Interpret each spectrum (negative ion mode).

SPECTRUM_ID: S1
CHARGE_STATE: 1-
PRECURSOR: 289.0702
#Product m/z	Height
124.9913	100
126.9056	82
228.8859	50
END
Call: Ion formula probably C9H18ClO8-. This ion alone may not settle the call. Much of the strong signal is not assigned to this ion. RT 0.5 min.

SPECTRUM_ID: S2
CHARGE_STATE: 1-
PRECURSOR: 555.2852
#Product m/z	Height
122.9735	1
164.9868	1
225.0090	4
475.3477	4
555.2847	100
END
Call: Ion formula C25H47O11S-; adduct and structure open. A better scan would help confirm this. RT 7.1 min.

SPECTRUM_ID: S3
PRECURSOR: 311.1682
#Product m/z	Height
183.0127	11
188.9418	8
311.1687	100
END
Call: Likely formula C17H28O3S ([M-H]-, ion C17H27O3S-). Likely class: Benzene and substituted derivatives. Confidence 0.85. RT 6.9 min.
Possible structures for C17H28O3S [M-H]- (probability): 4-undecan-3-ylbenzenesulfonic acid, CCCCCCCCC(CC)c1ccc(S(=O)(=O)O)cc1: 14%; 4-undecylbenzenesulfonic acid, CCCCCCCCCCCc1ccc(S(=O)(=O)O)cc1: 11%; C11-LAS, CCCCCCC(CCCC)c1ccc(S(=O)(=O)O)cc1: 6%; 4-undecan-6-ylbenzenesulfonic acid, CCCCCC(CCCCC)c1ccc(S(=O)(=O)O)cc1: 4%; 4-undecan-4-ylbenzenesulfonic acid, CCCCCCCC(CCC)c1ccc(S(=O)(=O)O)cc1 (in silico): 3%; other: 62%
Peak assignments: m/z 183.0127 C8H7O3S-; m/z 311.1687 C17H27O3S- precursor

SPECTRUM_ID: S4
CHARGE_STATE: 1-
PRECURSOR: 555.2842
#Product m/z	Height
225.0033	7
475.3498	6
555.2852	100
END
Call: Likely formula C25H48O11S ([M-H]-, ion C25H47O11S-). Likely class: Glycerolipids. A better scan would help confirm this. Confidence 0.92. RT 7.0 min.
Peak assignments: m/z 225.0033 C9H5O7-; m/z 555.2852 C25H47O11S- precursor

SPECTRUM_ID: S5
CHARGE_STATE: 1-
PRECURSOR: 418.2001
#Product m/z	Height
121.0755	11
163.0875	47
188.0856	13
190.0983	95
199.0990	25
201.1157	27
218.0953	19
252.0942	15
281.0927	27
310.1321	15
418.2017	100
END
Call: Ion formula probably C22H24N7O2-. Confidence 0.81. RT 5.4 min.
Peak assignments: m/z 163.0875 C9H11N2O-; m/z 190.0983 C10H12N3O-; m/z 199.0990 C11H11N4-; m/z 281.0927 C14H11N5O2-•; m/z 310.1321 C16H16N5O2-; m/z 418.2017 C22H24N7O2- precursor

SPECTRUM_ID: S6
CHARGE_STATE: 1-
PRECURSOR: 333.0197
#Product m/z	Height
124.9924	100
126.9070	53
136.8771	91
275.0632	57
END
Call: Ion formula probably C9H18BrO8-. A better scan would help confirm this. Much of the strong signal is not assigned to this ion. RT 0.5 min.

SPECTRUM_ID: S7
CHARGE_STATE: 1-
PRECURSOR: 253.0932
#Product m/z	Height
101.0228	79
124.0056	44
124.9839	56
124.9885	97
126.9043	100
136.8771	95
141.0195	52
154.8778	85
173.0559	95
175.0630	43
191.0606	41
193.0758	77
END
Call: Ion formula probably C9H17O8-. Much of the strong signal is not assigned to this ion. RT 0.4 min.

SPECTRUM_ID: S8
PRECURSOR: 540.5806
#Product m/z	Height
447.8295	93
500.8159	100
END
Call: Reads as inorganic or metal-containing ion. A better scan would help confirm this. Confidence 0.78. RT 5.6 min.

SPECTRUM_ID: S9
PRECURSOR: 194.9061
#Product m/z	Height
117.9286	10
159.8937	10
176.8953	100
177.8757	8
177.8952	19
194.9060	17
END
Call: Reads as inorganic or metal-containing ion. Confidence 0.80. RT 0.1 min.

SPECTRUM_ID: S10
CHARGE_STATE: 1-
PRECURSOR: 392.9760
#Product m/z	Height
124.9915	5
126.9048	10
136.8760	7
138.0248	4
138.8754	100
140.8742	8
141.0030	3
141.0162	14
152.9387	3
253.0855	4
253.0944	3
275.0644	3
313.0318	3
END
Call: Reads as inorganic or metal-containing ion. Confidence 0.80. RT 0.5 min.

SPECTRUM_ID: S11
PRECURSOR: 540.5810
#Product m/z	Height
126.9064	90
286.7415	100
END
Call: Reads as inorganic or metal-containing ion. A better scan would help confirm this. Confidence 0.78. RT 5.6 min.

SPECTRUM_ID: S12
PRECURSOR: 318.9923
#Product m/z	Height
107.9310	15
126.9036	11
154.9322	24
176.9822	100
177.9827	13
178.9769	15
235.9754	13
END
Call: Reads as inorganic or metal-containing ion. Confidence 0.80. RT 0.6 min.

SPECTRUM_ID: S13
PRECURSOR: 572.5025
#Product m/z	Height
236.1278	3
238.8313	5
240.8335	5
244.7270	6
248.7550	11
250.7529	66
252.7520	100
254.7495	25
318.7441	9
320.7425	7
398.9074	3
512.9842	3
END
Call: Reads as inorganic or metal-containing ion. Confidence 0.80. RT 6.2 min.

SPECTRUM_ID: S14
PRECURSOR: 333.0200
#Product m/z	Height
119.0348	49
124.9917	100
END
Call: Ion formula probably C9H18BrO8-. A better scan would help confirm this. Much of the strong signal is not assigned to this ion. RT 0.4 min.

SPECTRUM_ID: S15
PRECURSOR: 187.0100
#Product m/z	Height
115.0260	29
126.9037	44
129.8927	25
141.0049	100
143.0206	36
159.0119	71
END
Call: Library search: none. No formula scored well. Neutral losses: CO2 to 143.0206, CH2O2 to 141.0049. RT 0.6 min.

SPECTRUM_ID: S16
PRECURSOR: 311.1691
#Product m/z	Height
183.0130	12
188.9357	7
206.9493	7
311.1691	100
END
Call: Likely formula C17H28O3S ([M-H]-, ion C17H27O3S-). RT 6.9 min.

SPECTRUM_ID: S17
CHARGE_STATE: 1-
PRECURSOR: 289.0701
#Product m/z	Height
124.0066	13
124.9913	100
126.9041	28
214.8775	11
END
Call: Ion formula probably C9H18ClO8-. This ion alone may not settle the call. Much of the strong signal is not assigned to this ion. RT 0.4 min.

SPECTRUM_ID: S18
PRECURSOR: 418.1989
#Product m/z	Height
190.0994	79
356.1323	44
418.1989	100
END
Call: Ion formula probably C22H24N7O2-. A better scan would help confirm this. Confidence 0.82. RT 5.2 min.
Possible structures for C22H25N7O2 [M-H]- (probability): Cc1n[nH]c(C)c1Cc1c(C(=O)N2CCC(c3ccnc4ccnn34)CC2)noc1C: 10%; other: 90%
Peak assignments: m/z 190.0994 C10H12N3O-; m/z 418.1989 C22H24N7O2- precursor

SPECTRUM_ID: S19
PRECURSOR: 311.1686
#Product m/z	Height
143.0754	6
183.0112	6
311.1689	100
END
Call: Ion formula C17H27O3S-; adduct and structure open. A better scan would help confirm this. RT 6.9 min.

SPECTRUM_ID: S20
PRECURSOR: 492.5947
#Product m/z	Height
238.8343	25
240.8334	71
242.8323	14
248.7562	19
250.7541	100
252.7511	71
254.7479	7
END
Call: Reads as inorganic or metal-containing ion. Confidence 0.80. RT 5.6 min.

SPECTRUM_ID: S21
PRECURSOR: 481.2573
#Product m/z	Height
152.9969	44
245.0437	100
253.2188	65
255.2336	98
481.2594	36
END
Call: Probably LPG 16:1, C22H43O9P, as [M-H]-. Confidence 0.84. RT 7.1 min.
Peak assignments: m/z 152.9969 C3H6O5P-; m/z 245.0437 C6H14O8P-; m/z 255.2336 C16H31O2-; m/z 481.2594 C22H42O9P- precursor

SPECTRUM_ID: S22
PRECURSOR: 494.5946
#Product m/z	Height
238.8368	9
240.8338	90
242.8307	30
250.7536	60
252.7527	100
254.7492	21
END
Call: Reads as inorganic or metal-containing ion. Confidence 0.80. RT 5.7 min.

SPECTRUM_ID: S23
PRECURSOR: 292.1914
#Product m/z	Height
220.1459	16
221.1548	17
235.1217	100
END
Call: Likely formula C17H27NO3 ([M-H]-, ion C17H26NO3-). Confidence 0.97. RT 6.3 min.
Peak assignments: m/z 221.1548 C14H21O2- (C3H5NO lost); m/z 235.1217 C13H17NO3-•

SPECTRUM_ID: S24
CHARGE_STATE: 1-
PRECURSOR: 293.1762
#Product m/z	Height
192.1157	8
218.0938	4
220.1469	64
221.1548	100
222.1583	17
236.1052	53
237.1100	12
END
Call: Tentatively CC(C)(C)C1=CC(O)(CCC(=O)O)C=C(C(C)(C)C)C1=O or a related isomer (C17H26O4, [M-H]-). Confidence 0.51. RT 5.5 min.
Possible structures for C17H26O4 [M-H]- (probability): CC(C)(C)C1=CC(O)(CCC(=O)O)C=C(C(C)(C)C)C1=O: 44%; 2-(3,5-ditert-butyl-4-hydroxyphenoxy)propanoic acid, CC(Oc1cc(C(C)(C)C)c(O)c(C(C)(C)C)c1)C(=O)O: 10%; other: 46%
Peak assignments: m/z 220.1469 C14H20O2-•; m/z 221.1548 C14H21O2- (C3H4O2 lost); m/z 236.1052 C13H16O4-•

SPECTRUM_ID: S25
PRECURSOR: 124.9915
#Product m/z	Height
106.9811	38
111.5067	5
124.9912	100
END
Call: Tentatively Isethionic acid, O=S(=O)(O)CCO (C2H6O4S, [M-H]-). A better scan would help confirm this. Confidence 0.68. RT 0.4 min.
Possible structures for C2H6O4S [M-H]- (probability): Isethionic acid, O=S(=O)(O)CCO: 68%; other: 32%
Peak assignments: m/z 106.9811 C2H3O3S- (H2O lost); m/z 124.9912 C2H5O4S- precursor

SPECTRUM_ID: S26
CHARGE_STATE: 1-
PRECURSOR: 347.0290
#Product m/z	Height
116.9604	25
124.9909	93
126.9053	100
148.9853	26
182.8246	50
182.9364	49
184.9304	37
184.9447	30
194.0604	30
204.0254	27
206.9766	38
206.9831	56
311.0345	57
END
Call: Reads as inorganic or metal-containing ion. A better scan would help confirm this. Confidence 0.78. RT 0.5 min.

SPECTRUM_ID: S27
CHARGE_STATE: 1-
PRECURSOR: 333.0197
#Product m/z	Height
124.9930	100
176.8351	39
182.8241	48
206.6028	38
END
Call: Ion formula probably C9H18BrO8-. A better scan would help confirm this. Much of the strong signal is not assigned to this ion. RT 0.4 min.

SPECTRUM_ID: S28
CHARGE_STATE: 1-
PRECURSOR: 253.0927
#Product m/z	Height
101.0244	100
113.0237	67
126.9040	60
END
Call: Ion formula C9H17O8-; adduct and structure open. Confidence 0.98. RT 0.5 min.
Peak assignments: m/z 101.0244 C4H5O3-; m/z 113.0237 C5H5O3-

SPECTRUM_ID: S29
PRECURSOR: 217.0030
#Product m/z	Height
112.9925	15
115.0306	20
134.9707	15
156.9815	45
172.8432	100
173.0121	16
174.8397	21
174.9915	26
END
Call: Reads as inorganic or metal-containing ion. A better scan would help confirm this. Confidence 0.78. RT 0.6 min.

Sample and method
Organism or sample type: Asparagopsis taxiformis
Mass spectrometer: Bruker timsTOF
Sample metadata: time: Summer; material: gametophyte thalli; sampling year: 2022; month: 6; chromatography: Reversed phase; Phenomenex Kinetex C18 (50 x 2.1mm,1.7um); sample source: sample
Dataset: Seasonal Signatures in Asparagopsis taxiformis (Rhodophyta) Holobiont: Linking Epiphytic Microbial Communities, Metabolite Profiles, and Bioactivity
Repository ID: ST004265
